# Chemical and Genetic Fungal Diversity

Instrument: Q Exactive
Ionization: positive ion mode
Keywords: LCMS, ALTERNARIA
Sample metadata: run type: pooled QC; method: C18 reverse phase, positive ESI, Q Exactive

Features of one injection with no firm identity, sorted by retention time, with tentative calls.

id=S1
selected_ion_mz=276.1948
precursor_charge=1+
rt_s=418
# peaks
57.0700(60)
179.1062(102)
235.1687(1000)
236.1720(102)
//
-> Ion formula probably C17H26NO2+. Confidence 0.84.
Peaks: 57.0700 = C4H9+; 179.1062 = C11H15O2+; 235.1687 = C15H23O2+

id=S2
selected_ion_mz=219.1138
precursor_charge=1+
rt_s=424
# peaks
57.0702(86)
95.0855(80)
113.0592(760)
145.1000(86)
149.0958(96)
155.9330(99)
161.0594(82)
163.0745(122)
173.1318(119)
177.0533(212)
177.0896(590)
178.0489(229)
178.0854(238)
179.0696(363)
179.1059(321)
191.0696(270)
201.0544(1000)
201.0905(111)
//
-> Fragments with one fitting formula: 149.0958 C10H13O+, 113.0592 C6H9O2+, 95.0855 C7H11+, 57.0702 C4H9+. Formula: undetermined. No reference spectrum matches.

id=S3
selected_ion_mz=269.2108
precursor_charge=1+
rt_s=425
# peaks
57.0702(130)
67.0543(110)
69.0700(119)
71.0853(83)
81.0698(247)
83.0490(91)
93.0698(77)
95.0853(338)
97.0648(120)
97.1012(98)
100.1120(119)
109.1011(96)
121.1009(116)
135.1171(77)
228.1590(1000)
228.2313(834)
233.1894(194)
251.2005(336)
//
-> Ion formula probably C16H29O3+. Much of the strong signal is not assigned to this ion.

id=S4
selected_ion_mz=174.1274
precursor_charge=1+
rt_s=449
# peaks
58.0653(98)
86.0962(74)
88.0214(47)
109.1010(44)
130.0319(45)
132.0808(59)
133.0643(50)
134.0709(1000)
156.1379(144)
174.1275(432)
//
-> The ion is C12H16N+. Much of the strong signal is not assigned to this ion.

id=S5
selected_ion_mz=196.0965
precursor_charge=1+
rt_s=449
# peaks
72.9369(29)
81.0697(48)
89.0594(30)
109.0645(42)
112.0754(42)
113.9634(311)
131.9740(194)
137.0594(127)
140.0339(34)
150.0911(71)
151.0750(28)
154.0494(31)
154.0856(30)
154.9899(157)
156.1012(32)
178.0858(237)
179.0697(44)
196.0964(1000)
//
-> Ion C10H14NO3+, likely [M+H]+ of C10H13NO3; structure open. Confidence 0.80.
Peaks: 81.0697 = C6H9+; 89.0594 = C4H9O2+; 109.0645 = C7H9O+; 112.0754 = C6H10NO+; 137.0594 = C8H9O2+; 140.0339 = C6H6NO3+; 150.0911 = C9H12NO+; 151.0750 = C9H11O2+; 154.0494 = C7H8NO3+; 154.0856 = C8H12NO2+; 178.0858 = C10H12NO2+; 179.0697 = C10H11O3+; 196.0964 = C10H14NO3+ precursor

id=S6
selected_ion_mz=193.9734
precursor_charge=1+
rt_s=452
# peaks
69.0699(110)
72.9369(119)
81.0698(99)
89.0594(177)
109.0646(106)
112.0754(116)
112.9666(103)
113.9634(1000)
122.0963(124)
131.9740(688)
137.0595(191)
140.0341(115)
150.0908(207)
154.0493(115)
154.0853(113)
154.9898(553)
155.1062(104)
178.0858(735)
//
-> Formula: undetermined. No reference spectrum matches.

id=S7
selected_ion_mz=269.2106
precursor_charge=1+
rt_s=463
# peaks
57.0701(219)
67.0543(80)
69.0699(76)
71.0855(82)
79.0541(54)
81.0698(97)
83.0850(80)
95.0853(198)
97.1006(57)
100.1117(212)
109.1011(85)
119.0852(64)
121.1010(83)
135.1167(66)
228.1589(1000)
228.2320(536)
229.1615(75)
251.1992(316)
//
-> Ion formula probably C16H29O3+. Much of the strong signal is not assigned to this ion.

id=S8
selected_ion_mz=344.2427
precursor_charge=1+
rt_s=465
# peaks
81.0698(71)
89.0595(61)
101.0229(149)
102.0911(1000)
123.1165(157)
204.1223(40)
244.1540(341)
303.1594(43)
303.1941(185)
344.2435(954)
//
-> Ranked ion formulas (unconfirmed): C18H34NO5+ (score 0.79, explains 76%). Top candidate: [M+H]+ of C18H33NO5. Assuming C18H34NO5+: fragments: 244.1540 C12H22NO4+, 204.1223 C9H18NO4+, 123.1165 C9H15+, 102.0911 C5H12NO+, 101.0229 C4H5O3+, 81.0698 C6H9+. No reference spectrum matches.

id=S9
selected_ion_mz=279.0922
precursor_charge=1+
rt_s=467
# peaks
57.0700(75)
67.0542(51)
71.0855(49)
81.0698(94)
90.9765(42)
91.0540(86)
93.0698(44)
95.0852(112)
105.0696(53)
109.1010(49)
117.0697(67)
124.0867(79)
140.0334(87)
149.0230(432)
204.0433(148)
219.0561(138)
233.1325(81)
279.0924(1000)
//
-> Fragments with one fitting formula: 124.0867 C6H10N3+, 71.0855 C5H11+, 67.0542 C5H7+, 57.0700 C4H9+. Formula: undetermined. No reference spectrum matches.

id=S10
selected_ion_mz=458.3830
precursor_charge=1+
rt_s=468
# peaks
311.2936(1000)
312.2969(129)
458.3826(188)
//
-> Ranked ion formulas (unconfirmed): C26H52NO5+ (score 0.86, explains 74%). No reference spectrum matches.

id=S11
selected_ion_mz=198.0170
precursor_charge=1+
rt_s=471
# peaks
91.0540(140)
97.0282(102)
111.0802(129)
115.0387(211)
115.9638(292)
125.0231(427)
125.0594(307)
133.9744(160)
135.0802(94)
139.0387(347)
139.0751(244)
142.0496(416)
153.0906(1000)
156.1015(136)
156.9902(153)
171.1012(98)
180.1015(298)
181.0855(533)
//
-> Fragments with one fitting formula: 125.0231 C6H5O3+, 115.0387 C5H7O3+. Formula: undetermined. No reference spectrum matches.

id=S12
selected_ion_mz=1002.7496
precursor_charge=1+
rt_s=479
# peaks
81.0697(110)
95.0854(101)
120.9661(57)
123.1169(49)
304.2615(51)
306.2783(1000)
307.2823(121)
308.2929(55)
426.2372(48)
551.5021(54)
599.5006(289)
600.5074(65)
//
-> Fragments with one fitting formula: 95.0854 C7H11+, 81.0697 C6H9+. Formula: undetermined. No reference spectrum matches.

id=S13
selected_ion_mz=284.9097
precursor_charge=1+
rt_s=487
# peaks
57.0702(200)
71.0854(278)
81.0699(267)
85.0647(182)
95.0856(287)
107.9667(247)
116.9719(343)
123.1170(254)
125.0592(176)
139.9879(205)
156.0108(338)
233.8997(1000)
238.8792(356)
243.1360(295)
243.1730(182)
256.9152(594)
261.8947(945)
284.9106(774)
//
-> Precursor loses CO to 256.9152. Fragments with one fitting formula: 81.0699 C6H9+, 71.0854 C5H11+, 57.0702 C4H9+. Formula: undetermined. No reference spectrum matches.

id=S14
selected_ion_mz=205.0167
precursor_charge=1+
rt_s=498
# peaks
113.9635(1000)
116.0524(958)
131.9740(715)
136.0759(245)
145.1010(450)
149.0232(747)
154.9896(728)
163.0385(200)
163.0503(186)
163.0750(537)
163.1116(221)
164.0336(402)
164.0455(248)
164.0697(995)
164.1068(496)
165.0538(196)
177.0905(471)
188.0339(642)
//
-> Formula: undetermined. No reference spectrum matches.

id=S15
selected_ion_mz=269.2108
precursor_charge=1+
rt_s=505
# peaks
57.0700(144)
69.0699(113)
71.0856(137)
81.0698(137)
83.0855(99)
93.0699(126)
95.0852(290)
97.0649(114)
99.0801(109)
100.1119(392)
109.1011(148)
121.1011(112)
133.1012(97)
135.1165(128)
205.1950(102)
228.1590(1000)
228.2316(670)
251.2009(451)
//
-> Ion formula probably C16H29O3+. Confidence 0.80.
Peaks: 57.0700 = C4H9+; 69.0699 = C5H9+; 71.0856 = C5H11+; 81.0698 = C6H9+; 83.0855 = C6H11+; 93.0699 = C7H9+; 95.0852 = C7H11+; 97.0649 = C6H9O+; 99.0801 = C6H11O+; 109.1011 = C8H13+; 121.1011 = C9H13+; 133.1012 = C10H13+; 135.1165 = C10H15+; 205.1950 = C15H25+; 251.2009 = C16H27O2+

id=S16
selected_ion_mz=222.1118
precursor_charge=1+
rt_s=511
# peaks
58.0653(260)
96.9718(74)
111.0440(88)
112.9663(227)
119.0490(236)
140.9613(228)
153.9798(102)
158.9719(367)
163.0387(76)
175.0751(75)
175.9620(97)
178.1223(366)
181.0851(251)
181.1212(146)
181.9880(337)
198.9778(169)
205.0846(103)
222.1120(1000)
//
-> The ion is C12H16NO3+.

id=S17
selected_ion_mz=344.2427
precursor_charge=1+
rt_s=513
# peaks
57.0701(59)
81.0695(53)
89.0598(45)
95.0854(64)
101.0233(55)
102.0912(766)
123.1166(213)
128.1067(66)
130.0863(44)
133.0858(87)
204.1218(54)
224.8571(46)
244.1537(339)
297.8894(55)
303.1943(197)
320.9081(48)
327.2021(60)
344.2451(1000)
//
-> Ranked ion formulas (unconfirmed): C18H34NO5+ (score 0.61, explains 75%). Assuming C18H34NO5+: peaks explained: 244.1537 C12H22NO4+, 204.1218 C9H18NO4+, 130.0863 C6H12NO2+, 128.1067 C7H14NO+, 123.1166 C9H15+, 102.0912 C5H12NO+, 101.0233 C4H5O3+, 95.0854 C7H11+, 81.0695 C6H9+, 57.0701 C4H9+. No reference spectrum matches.

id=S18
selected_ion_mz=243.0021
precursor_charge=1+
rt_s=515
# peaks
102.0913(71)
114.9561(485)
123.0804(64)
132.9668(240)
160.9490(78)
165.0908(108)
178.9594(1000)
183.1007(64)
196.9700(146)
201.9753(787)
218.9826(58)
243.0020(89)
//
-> Reads as inorganic or metal-containing ion. Confidence 0.80.

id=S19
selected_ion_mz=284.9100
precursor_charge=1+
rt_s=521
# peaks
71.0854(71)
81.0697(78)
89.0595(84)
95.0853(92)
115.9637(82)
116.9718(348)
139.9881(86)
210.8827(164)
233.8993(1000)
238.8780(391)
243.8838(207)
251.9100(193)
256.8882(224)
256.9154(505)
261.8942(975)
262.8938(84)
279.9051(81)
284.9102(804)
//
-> Reads as inorganic or metal-containing ion. Confidence 0.80.

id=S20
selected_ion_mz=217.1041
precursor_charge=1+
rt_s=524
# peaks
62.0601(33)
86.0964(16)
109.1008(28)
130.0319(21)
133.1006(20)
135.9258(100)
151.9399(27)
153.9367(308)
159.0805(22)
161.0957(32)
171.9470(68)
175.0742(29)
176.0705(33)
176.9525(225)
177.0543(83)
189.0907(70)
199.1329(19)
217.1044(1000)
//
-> Fragments with one fitting formula: 133.1006 C10H13+, 86.0964 C5H12N+, 62.0601 C2H8NO+. Formula: undetermined. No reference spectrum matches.

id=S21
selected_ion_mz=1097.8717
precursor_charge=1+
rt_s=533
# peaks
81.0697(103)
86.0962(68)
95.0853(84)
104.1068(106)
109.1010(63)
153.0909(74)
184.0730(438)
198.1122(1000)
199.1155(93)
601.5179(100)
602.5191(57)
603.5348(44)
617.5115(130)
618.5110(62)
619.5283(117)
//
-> Fragments with one fitting formula: 109.1010 C8H13+, 104.1068 C5H14NO+, 95.0853 C7H11+, 86.0962 C5H12N+, 81.0697 C6H9+. Formula: undetermined. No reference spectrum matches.

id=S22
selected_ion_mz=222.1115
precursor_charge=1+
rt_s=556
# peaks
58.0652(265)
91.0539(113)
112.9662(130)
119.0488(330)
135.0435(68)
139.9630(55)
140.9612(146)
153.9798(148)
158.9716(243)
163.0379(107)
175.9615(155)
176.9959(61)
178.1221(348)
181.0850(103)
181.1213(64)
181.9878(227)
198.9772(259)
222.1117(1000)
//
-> Ion formula probably C12H16NO3+.

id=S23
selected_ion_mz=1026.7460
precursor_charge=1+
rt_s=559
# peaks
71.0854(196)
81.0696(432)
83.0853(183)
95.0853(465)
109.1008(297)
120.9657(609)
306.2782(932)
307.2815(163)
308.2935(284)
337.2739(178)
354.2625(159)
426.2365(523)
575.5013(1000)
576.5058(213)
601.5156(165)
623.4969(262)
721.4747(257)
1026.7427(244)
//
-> Ion formula probably C59H106NNaO9P+. Confidence 0.63.
Possible structures for C59H106NO9P [M+Na]+ (probability): CCCCCC=CCC=CCCCCCCCC(=O)NCCOP(=O)(O)OCC(COC(=O)CCCCCCCC=CCCCCCCCC)OC(=O)CCCCCCCC=CCC=CCCCCC (0.10); not listed (0.90)
Peaks: 71.0854 = C5H11+; 81.0696 = C6H9+; 83.0853 = C6H11+; 95.0853 = C7H11+; 109.1008 = C8H13+; 306.2782 = C20H36NO+; 308.2935 = C20H38NO+; 337.2739 = C21H37O3+; 354.2625 = C20H36NO4+; 426.2365 = C20H38NNaO5P+; 721.4747 = C39H71NaO8P+; 1026.7427 = C59H106NNaO9P+ precursor

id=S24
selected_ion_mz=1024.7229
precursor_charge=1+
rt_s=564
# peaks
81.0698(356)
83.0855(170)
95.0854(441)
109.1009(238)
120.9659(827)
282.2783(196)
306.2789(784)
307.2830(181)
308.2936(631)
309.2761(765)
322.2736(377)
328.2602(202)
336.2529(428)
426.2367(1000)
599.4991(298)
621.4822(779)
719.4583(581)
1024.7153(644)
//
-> Fragments with one fitting formula: 109.1009 C8H13+, 95.0854 C7H11+, 83.0855 C6H11+, 81.0698 C6H9+. Formula: undetermined. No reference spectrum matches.

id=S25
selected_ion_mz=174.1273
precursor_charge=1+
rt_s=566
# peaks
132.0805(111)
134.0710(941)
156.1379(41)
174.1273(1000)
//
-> The ion is C12H16N+.
